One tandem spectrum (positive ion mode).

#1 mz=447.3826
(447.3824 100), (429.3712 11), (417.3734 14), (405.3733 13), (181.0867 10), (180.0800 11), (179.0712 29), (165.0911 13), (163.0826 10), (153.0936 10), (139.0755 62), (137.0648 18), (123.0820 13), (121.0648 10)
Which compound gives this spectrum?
Best ion formula, uncertain: C29H51O3+. Confidence 0.69. Eluted at 501 s.
Annotated peaks: 121.0648 C8H9O+; 123.0820 C8H11O+; 139.0755 C8H11O2+; 153.0936 C9H13O2+; 165.0911 C10H13O2+; 179.0712 C10H11O3+; 181.0867 C10H13O3+; 405.3733 C27H49O2+; 417.3734 C28H49O2+; 429.3712 C29H49O2+; 447.3824 precursor
Possible structures for C29H50O3 [M+H]+ (probability): Tocopherylquinone, CC1=C(C)C(=O)C(CCC(C)(O)CCCC(C)CCCC(C)CCCC(C)C)=C(C)C1=O, p=0.30; none of these, p=0.70

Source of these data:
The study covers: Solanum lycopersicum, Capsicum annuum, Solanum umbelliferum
Acquired on: micrOTOF-Q II
Study design: Untargeted LC-MS/MS metabolomics of dissected aerial tissues of nightshade plants (tomato, pepper, bluewitch nightshade) to map metabolite distribution across plant parts for 3D ion maps. Tissue types such as leaf, stem, flower and fruit are compared.
Preparation in this study: Tissue extracted in 2:2:1 ethyl acetate:methanol:water with bead beating, dried, resuspended in 9:1 methanol:water; Agilent 1290 UHPLC, C18 Kinetex column, Bruker QTOF ESI positive, DDA.
Extract: ethyl acetate:methanol:water 2:2:1
Material: leaf
Data set: 3D Nightshades MTQ
